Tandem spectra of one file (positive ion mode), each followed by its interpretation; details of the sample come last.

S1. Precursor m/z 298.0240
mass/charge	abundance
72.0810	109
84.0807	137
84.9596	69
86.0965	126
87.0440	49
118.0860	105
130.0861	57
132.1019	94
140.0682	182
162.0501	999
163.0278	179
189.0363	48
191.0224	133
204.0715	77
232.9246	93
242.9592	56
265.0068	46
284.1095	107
Low-mass fragments fit 130.0861 C6H12NO2+, 86.0965 C5H12N+, 84.0807 C5H10N+, 72.0810 C4H10N+. No formula scored well. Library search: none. Eluted at 0.3 min.

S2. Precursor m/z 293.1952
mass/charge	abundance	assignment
143.1066	999	C8H15O2+ (C6H14O4 lost)
144.1098	48
257.9671	127
270.9545	42
274.2161	199
275.2218	69
C14H29O6+; most likely C14H28O6 as [M+H]+. No structure assigned. Estimated probability 0.72. Eluted at 4.1 min.
Candidates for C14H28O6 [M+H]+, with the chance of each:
- 0.17 2-[2-[2-(2-hydroxyethoxy)ethoxy]ethoxy]ethyl hexanoate, CCCCCC(=O)OCCOCCOCCOCCO
- 0.14 CCC(C)(C)C(=O)OCCOOCCC(C)(C)C(O)O
- 0.69 none of these

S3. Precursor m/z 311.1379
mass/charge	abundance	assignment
107.0491	706	C7H7O+
146.0600	240	C9H8NO+ (C9H11NO2 lost)
188.0705	999	C11H10NO2+ (C7H9NO lost)
189.0737	48
288.9276	46
294.1117	187	C18H16NO3+ (NH3 lost)
C18H19N2O3+; most likely C18H18N2O3 as [M+H]+. No structure assigned. Estimated probability 0.97. Eluted at 3.2 min.
Candidates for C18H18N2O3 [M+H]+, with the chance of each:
- 0.30 O=C(O)C(Cc1c[nH]c2ccccc12)NCc1ccc(O)cc1
- 0.70 none of these

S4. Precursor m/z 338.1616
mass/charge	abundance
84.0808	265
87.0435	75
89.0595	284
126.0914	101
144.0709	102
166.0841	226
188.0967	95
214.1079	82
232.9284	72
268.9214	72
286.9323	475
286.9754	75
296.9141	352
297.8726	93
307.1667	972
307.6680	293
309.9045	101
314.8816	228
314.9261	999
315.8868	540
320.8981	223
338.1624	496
Low-mass fragments fit 126.0914 C7H12NO+, 89.0595 C4H9O2+, 87.0435 C4H7O2+, 84.0808 C5H10N+. No formula scored well. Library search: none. Eluted at 3.0 min.

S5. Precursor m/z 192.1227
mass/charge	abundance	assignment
56.9653	46
62.0605	999	C2H8NO+ (C6H10O3 lost)
84.9597	43
85.0650	78	C5H9O+ (C3H9NO3 lost)
86.0602	97	C4H8NO+ (C4H10O3 lost)
87.0442	56	C4H7O2+ (C4H11NO2 lost)
88.0394	235	C3H6NO2+ (C5H12O2 lost)
95.0492	65	C6H7O+ (C2H11NO3 lost)
103.0754	98	C5H11O2+ (C3H7NO2 lost)
117.0287	49
126.0440	65
127.0504	42
128.1071	54	C7H14NO+ (CH2O2 + H2O lost)
130.0863	197	C6H12NO2+ (C2H6O2 lost)
156.1021	146	C8H14NO2+ (2 H2O lost)
174.0709	44
174.1126	366	C8H16NO3+ (H2O lost)
192.1231	336	C8H18NO4+ (precursor)
Tentatively 2,4-dihydroxy-N-(2-hydroxyethyl)-3,3-dimethylbutanamide, CC(C)(CO)C(O)C(=O)NCCO (C8H17NO4, [M+H]+). Estimated probability 0.53. Eluted at 0.4 min.
Candidates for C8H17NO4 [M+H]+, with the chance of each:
- 0.53 2,4-dihydroxy-N-(2-hydroxyethyl)-3,3-dimethylbutanamide, CC(C)(CO)C(O)C(=O)NCCO
- 0.47 none of these

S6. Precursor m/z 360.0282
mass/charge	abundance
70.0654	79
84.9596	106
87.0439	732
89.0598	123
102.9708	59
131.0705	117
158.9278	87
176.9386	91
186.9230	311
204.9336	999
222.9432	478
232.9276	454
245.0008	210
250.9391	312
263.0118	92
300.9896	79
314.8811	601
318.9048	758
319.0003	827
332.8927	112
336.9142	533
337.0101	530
Reads as inorganic or metal-containing ion. Estimated probability 0.65. Eluted at 1.5 min.

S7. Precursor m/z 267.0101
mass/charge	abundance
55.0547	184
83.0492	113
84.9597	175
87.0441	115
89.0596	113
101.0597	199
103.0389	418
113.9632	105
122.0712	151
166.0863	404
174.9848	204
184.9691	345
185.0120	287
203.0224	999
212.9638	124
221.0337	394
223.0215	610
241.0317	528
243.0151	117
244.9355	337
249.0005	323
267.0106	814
Losses from the precursor: H2O to 249.0005, CO2 to 223.0215. Low-mass fragments fit 83.0492 C5H7O+, 55.0547 C4H7+. No formula scored well. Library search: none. Eluted at 0.6 min.

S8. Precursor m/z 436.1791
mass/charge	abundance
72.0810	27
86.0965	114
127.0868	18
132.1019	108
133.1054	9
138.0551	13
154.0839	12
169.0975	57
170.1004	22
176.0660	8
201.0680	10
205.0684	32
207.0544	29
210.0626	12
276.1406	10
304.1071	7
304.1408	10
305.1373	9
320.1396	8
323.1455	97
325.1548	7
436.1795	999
Low-mass fragments fit 138.0551 C7H8NO2+, 132.1019 C6H14NO2+, 127.0868 C6H11N2O+, 86.0965 C5H12N+, 72.0810 C4H10N+. No formula scored well. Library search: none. Eluted at 0.4 min.

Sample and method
Species: Homo sapiens
Mass spectrometer: Q Exactive
Study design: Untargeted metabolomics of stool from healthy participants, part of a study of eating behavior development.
Run details: material: stool; clinical group: healthy; method: C18 RP-UHPLC, Q Exactive, positive mode; extract: ethanol-water (9:1)
Data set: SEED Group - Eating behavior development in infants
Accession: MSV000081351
